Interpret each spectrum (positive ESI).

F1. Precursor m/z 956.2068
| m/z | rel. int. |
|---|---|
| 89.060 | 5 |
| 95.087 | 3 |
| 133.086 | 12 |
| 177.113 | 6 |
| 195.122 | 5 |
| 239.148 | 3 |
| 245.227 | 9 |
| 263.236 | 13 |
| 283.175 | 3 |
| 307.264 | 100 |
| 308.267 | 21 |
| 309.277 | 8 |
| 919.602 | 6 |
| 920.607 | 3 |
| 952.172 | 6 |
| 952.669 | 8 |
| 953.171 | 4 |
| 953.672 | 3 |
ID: Low-mass fragments fit 89.060 C4H9O2+. Formula: undetermined. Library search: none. Eluted at 11.2 min.

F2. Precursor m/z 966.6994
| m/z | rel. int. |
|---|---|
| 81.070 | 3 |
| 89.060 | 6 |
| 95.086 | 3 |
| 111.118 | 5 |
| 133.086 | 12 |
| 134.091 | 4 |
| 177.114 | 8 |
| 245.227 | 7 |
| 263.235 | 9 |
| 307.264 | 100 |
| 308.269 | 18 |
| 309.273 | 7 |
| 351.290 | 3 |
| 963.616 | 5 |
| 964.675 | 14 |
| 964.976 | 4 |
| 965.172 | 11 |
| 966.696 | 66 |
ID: Low-mass fragments fit 89.060 C4H9O2+. Formula: undetermined. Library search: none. Eluted at 11.5 min.

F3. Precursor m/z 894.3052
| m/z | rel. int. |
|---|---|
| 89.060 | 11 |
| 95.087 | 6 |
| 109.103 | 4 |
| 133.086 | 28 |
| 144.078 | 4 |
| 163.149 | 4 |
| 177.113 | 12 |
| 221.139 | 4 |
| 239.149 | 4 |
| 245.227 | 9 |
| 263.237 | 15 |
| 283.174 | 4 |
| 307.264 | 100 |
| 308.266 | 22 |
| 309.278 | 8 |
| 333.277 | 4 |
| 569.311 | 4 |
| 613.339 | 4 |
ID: Low-mass fragments fit 89.060 C4H9O2+. Formula: undetermined. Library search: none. Eluted at 13.2 min.

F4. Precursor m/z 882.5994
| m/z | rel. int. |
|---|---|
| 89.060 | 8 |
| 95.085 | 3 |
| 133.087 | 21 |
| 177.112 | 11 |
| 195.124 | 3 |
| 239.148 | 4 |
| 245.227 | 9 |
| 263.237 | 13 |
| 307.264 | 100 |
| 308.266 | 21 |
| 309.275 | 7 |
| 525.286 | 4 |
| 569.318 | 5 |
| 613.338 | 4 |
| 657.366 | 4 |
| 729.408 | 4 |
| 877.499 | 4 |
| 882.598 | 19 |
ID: Low-mass fragments fit 89.060 C4H9O2+. Formula: undetermined. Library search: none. Eluted at 13.2 min.

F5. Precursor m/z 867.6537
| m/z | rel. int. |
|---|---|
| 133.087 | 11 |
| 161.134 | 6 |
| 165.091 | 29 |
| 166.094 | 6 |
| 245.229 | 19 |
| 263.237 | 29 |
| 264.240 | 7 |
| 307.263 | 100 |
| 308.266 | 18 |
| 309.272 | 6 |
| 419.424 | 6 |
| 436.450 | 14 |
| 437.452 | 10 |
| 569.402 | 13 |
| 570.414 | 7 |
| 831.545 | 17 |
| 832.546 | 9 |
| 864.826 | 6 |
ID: Formula: undetermined. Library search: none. Eluted at 11.7 min.

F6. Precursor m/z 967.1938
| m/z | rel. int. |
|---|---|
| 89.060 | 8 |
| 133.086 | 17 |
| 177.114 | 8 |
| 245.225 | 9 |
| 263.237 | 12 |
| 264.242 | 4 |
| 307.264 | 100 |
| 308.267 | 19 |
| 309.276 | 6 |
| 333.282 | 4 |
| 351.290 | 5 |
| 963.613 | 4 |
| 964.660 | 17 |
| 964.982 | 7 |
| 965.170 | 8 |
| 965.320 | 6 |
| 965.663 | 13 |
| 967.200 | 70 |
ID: Low-mass fragments fit 89.060 C4H9O2+. Formula: undetermined. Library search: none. Eluted at 11.5 min.

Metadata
Source given for the study: food metagenome
Acquired on: maXis
Method: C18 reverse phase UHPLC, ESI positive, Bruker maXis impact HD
Food category: beverage_nonalcoholic
Setting: liquid
Extract: ethanol-water (9:1)
Material: beverage
Project: GFOP - Food - Beverage - Data set 1
